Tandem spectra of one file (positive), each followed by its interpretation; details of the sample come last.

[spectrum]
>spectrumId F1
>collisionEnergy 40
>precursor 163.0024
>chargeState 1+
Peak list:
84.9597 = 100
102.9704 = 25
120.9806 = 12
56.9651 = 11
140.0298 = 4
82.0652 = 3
Reads as inorganic or metal-containing ion. The spectrum may be mixed. Observed at 0.6 min.

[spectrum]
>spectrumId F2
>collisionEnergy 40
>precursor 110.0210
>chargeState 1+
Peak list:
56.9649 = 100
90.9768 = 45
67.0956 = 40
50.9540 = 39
Reads as inorganic or metal-containing ion. Observed at 0.7 min.

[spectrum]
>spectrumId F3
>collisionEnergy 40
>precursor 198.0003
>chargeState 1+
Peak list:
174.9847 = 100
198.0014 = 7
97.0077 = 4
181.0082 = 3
Reads as inorganic or metal-containing ion. Observed at 0.6 min.

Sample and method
Organism: Canis lupus familiaris
Instrument: Thermo Q Exactive Orbitrap
Material: serum
Run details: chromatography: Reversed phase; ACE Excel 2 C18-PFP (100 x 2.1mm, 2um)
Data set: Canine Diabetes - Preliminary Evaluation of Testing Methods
